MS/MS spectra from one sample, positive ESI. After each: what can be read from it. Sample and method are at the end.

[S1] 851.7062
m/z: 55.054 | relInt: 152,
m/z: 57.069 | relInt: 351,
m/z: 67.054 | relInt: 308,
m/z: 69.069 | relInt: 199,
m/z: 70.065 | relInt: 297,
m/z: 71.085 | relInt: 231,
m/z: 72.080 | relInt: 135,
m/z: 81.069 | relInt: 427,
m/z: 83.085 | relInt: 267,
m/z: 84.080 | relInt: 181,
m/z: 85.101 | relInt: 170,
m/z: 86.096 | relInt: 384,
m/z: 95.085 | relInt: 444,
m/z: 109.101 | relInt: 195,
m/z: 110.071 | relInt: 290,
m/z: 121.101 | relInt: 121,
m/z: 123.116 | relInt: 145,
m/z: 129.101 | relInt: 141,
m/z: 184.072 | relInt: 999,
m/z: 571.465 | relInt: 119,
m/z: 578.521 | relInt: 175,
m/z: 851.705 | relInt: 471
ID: Low-mass fragments fit 110.071 C5H8N3+, 95.085 C7H11+, 86.096 C5H12N+, 83.085 C6H11+, 81.069 C6H9+, 70.065 C4H8N+, 67.054 C5H7+, 57.069 C4H9+. Possible markers: 110.071 (histidine immonium), 70.065 (proline immonium). Observed at 13.9 min.

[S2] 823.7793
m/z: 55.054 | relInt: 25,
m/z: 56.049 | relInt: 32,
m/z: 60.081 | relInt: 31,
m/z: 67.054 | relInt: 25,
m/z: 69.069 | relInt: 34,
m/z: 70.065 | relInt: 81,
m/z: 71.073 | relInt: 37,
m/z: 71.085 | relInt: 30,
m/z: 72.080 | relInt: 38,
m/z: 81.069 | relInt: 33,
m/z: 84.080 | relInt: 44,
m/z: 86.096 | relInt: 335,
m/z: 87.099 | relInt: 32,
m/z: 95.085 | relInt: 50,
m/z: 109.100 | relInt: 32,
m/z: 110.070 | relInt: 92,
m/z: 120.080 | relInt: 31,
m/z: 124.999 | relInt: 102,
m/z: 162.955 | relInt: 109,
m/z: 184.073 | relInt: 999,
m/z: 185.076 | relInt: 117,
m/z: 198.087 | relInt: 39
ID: Low-mass fragments fit 110.070 C5H8N3+, 95.085 C7H11+, 86.096 C5H12N+, 70.065 C4H8N+. Observed at 13.9 min.

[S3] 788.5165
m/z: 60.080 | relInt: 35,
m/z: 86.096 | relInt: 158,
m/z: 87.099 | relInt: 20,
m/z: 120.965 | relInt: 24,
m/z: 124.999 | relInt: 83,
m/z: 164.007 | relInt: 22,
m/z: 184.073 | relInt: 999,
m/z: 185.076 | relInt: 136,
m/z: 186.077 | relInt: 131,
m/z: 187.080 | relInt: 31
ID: Tentative composition C43H76NNaO8P+. This scan alone may not settle the call. Observed at 13.9 min.

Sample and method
Instrument: Orbitrap Fusion Lumos
Method: C18 HSS T3, positive mode
Run type: blank
Dataset: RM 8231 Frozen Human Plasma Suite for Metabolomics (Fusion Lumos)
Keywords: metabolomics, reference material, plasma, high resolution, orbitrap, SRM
